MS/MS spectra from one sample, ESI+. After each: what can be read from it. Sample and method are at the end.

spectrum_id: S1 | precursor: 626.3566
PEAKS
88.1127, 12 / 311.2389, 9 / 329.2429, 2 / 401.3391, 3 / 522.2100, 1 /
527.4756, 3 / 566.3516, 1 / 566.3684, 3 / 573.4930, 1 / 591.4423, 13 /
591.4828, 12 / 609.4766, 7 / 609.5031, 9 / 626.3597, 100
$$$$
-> Low-mass fragments fit 88.1127 C5H14N+. Formula: undetermined. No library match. RT = 3.0 min

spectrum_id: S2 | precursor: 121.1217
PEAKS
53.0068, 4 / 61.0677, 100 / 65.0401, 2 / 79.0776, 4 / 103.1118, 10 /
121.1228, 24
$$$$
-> Ion formula probably C6H17O2+. Much of the strong signal is not assigned to this ion. RT = 3.5 min

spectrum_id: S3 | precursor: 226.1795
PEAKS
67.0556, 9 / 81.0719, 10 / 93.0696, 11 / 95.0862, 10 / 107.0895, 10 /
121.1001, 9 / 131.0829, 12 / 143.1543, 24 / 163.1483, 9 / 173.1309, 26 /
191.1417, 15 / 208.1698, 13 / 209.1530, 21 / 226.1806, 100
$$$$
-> Ion formula C13H24NO2+; adduct and structure open. A better scan would help confirm this. RT = 3.0 min

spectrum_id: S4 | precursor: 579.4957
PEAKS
59.0613, 2 / 171.0978, 5 / 184.0723, 2 / 265.2142, 3 C17H29O2+ / 377.3720, 2 /
436.7560, 2 / 519.2698, 3 / 525.4667, 4 C36H61O2+ / 543.4664, 10 / 561.3827, 3 /
561.4836, 36 C36H65O4+ / 562.4951, 3 / 577.6376, 2 / 579.4964, 100 C36H67O5+ (precursor)
$$$$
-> Ion formula probably C36H67O5+. RT = 3.1 min

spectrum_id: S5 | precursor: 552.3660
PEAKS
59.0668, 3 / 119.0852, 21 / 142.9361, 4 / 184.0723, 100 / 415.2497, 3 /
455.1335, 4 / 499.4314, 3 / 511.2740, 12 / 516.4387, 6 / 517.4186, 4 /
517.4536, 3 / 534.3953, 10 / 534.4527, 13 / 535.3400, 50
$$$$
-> Neutral losses: NH3 to 535.3400. Low-mass fragments fit 119.0852 C9H11+. Candidate ion formulas, none certain: C34H50NO5+ (41% of fragment height); C27H55NO8P+ (41% of fragment height). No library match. RT = 3.1 min

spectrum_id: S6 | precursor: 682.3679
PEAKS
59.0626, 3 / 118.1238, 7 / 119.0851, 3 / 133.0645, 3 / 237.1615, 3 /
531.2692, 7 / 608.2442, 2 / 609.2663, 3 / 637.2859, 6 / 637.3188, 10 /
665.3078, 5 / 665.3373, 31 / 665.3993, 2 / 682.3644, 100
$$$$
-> Low-mass fragments fit 119.0851 C9H11+, 118.1238 C6H16NO+. Formula: undetermined. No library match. RT = 3.4 min

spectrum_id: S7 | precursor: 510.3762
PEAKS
104.1035, 8 / 153.0549, 32 C8H9O3+ / 184.0723, 8 / 209.1167, 100 C12H17O3+ / 217.1225, 16 C14H17O2+ /
293.2847, 19 C20H37O+ / 417.3358, 14 C27H45O3+ / 433.3325, 78 C27H45O4+ / 459.3425, 62 / 475.3277, 15 /
475.4154, 17 / 492.3564, 16 / 493.4324, 15 / 510.3824, 44 C29H52NO6+ (precursor)
$$$$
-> Ion formula probably C29H52NO6+. RT = 3.5 min

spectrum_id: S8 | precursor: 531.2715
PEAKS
119.0853, 32 C9H11+ / 133.0635, 8 C9H9O+ / 235.1445, 3 / 243.1003, 7 C15H15O3+ / 261.1061, 3 /
307.1210, 4 / 397.1968, 9 C31H25+ / 411.1758, 6 / 417.3664, 3 / 496.4518, 1 /
514.3401, 2 / 514.3754, 2 / 514.3937, 2 / 531.2746, 100 C33H39O6+ (precursor)
$$$$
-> Ion formula probably C33H39O6+. This ion alone may not settle the call. RT = 3.5 min

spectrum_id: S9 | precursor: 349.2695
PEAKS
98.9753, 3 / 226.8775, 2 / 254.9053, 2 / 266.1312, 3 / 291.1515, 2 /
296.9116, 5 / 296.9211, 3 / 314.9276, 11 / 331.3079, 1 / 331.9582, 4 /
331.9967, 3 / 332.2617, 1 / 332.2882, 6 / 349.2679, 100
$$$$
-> Formula: undetermined. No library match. RT = 3.7 min

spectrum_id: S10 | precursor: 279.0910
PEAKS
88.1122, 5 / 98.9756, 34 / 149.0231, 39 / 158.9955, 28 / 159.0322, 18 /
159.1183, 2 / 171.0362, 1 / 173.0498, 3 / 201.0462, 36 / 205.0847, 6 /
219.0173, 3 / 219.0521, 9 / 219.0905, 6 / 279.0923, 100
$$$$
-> Reads as metal adduct ion. RT = 3.5 min

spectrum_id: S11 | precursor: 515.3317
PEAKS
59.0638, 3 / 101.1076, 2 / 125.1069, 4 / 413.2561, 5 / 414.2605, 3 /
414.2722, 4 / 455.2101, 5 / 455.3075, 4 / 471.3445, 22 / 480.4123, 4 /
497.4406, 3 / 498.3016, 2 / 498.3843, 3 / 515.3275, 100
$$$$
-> Neutral losses: CO2 to 471.3445. Low-mass fragments fit 125.1069 C7H13N2+, 101.1076 C5H13N2+. Formula: undetermined. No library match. RT = 3.9 min

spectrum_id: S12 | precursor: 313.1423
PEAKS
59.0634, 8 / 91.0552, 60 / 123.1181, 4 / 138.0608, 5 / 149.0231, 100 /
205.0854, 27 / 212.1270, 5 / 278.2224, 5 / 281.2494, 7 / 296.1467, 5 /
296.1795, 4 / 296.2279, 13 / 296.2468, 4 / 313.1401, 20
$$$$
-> Candidate ion formulas, none certain: C19H21O4+ (45% of fragment height). The first would be C19H20O4 as [M+H]+. Assuming C19H21O4+: peaks explained: 205.0854 C12H13O3+, 149.0231 C8H5O3+, 91.0552 C7H7+. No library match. RT = 3.1 min

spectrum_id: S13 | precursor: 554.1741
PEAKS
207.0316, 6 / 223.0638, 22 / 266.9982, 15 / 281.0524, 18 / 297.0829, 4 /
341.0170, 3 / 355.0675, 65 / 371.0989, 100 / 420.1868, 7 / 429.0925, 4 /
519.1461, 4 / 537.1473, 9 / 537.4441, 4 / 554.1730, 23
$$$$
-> Candidate ion formulas, none certain: C27H28N3O10+ (92% of fragment height). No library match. RT = 3.0 min

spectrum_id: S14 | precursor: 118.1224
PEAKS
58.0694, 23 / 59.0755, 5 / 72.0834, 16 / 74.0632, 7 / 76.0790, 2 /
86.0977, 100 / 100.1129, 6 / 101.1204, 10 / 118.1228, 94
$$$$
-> Ion formula probably C6H16NO+. The call may need more than this one scan. RT = 3.6 min

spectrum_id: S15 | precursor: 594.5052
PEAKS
279.2309, 5 C18H31O2+ / 364.1720, 2 / 391.3553, 5 C26H47O2+ / 405.3722, 9 C27H49O2+ / 419.3839, 3 /
435.3417, 3 / 447.3444, 2 / 449.3614, 3 / 477.3942, 4 C30H53O4+ / 523.4481, 7 C36H59O2+ /
541.4586, 14 C36H61O3+ / 559.4692, 100 C36H63O4+ / 577.4780, 71 C36H65O5+
$$$$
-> C36H68NO5+; most likely C36H64O5 as [M+NH4]+. No structure assigned. RT = 3.1 min

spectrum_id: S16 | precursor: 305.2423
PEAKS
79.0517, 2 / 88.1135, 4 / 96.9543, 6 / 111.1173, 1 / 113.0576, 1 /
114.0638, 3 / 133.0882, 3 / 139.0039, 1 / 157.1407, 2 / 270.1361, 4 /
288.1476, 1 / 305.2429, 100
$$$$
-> Ion formula probably C18H34NaO2+. This ion alone may not settle the call. RT = 3.0 min

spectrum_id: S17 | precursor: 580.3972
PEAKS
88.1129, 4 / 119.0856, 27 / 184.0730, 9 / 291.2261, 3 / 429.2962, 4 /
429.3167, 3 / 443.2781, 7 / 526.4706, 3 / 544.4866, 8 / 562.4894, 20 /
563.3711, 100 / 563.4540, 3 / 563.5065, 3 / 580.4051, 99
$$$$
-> Neutral losses: NH3 to 563.3711. Low-mass fragments fit 119.0856 C9H11+. Formula: undetermined. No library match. RT = 3.9 min

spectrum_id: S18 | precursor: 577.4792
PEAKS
119.0867, 2 C9H11+ / 279.2257, 4 / 373.3553, 2 / 391.3567, 11 C26H47O2+ / 405.3706, 5 C27H49O2+ /
435.3416, 3 / 463.3832, 5 / 523.4457, 5 / 532.2760, 7 / 541.4660, 9 /
559.4708, 38 C36H63O4+ / 560.3893, 2 / 560.4726, 2 / 577.4802, 100 C36H65O5+ (precursor)
$$$$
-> Ion formula probably C36H65O5+. The call may need more than this one scan. RT = 3.5 min

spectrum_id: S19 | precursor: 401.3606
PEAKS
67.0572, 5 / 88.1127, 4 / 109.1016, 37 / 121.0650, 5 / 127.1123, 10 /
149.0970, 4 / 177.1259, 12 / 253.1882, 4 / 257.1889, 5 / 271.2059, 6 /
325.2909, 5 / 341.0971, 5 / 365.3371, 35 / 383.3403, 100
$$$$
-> Ion formula C24H49O4+; adduct and structure open. A better scan would help confirm this. RT = 3.6 min

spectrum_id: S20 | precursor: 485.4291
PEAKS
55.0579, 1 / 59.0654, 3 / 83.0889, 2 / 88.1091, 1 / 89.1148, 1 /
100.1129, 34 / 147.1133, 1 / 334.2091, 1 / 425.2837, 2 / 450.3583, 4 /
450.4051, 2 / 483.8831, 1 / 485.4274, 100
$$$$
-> Low-mass fragments fit 100.1129 C6H14N+. Candidate ion formulas, none certain: C28H57N2O4+ (34% of fragment height). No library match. RT = 3.0 min

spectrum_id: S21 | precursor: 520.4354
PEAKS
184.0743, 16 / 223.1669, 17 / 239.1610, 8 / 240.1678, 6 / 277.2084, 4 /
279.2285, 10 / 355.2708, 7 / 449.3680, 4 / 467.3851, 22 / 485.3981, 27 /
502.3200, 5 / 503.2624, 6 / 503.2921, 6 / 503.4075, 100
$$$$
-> Neutral losses: H2O + NH3 to 485.3981. Candidate ion formulas, none certain: C32H58NO4+ (53% of fragment height). The first would be C32H54O4 as [M+NH4]+. Assuming C32H58NO4+: main product ions: 503.4075 C32H55O4+, 485.3981 C32H53O3+, 467.3851 C32H51O2+, 184.0743 C12H10NO+. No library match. RT = 3.0 min

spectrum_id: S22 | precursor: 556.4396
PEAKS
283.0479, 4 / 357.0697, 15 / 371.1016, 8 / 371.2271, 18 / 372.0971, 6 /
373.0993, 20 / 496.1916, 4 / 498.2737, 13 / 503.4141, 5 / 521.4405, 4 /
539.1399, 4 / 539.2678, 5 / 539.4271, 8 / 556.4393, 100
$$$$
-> Ion formula probably C28H62NO9+. RT = 3.1 min

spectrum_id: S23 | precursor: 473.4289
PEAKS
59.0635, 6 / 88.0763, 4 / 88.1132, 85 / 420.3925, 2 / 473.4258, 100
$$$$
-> Candidate ion formulas, none certain: C27H57N2O4+ (61% of fragment height). Assuming C27H57N2O4+: fragment formulas: 88.1132 C5H14N+, 88.0763 C4H10NO+. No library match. RT = 3.0 min

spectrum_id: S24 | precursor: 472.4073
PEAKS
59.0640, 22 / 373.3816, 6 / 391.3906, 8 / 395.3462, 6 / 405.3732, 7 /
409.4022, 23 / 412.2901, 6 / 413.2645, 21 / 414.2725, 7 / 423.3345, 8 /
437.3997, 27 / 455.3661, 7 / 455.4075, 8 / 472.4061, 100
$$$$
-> Formula: undetermined. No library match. RT = 3.8 min

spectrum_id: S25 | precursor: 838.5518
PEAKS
184.0726, 11 C5H15NO4P+ / 632.3982, 1 / 655.4944, 2 / 712.4510, 1 / 778.2542, 1 /
778.4706, 1 / 779.4638, 1 / 802.5378, 9 C46H77NO8P+ / 820.5452, 25 C46H79NO9P+ / 838.5552, 100 C46H81NO10P+ (precursor)
$$$$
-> A weak lead: PC 38:6;O2, C46H80NO10P, [M+H]+. RT = 3.6 min

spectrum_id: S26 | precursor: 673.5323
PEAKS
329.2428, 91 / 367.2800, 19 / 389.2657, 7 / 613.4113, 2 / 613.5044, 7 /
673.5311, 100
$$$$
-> Candidate ion formulas, none certain: C37H73N2O8+ (93% of fragment height). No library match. RT = 3.2 min

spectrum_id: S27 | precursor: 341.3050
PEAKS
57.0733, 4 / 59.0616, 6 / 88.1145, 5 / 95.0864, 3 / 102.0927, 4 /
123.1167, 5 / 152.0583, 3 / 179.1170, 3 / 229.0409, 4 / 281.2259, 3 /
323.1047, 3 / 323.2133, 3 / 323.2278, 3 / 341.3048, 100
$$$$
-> Low-mass fragments fit 123.1167 C9H15+, 95.0864 C7H11+. Formula: undetermined. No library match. RT = 3.7 min

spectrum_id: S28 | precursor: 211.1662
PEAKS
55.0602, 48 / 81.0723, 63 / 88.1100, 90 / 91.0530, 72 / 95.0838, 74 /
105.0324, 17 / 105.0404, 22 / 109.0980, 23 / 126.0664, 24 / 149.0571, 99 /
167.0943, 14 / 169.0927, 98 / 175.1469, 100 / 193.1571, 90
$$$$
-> Neutral losses: H2O to 193.1571, 2 H2O to 175.1469. Formula: undetermined. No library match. RT = 3.3 min

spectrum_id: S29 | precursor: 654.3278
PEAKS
525.1790, 8 C25H35O8P2+ / 581.2413, 36 C29H43O8P2+ / 637.3039, 100 C33H51O8P2+ / 654.3280, 24 C33H54NO8P2+ (precursor)
$$$$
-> C33H54NO8P2+; most likely C33H50O8P2 as [M+NH4]+. No structure assigned. RT = 3.0 min.
Chance of each structure for C33H50O8P2 [M+NH4]+: 0.33 CC(C)(C)c1ccc(OP2(=O)OCC3(CO2)COP(=O)(Oc2ccc(C(C)(C)C)cc2C(C)(C)C)OC3)c(C(C)(C)C)c1; 0.67 other

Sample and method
Study design: Glioblastoma stem-like cells (GSC 8-11) were transduced with lentiviral shRNA against ACADM (two hairpins) or a scrambled control to see how lipid levels change when ACADM is knocked down. Each sample was split into four replicates for lipidomics.
Run type: pooled QC
Dataset: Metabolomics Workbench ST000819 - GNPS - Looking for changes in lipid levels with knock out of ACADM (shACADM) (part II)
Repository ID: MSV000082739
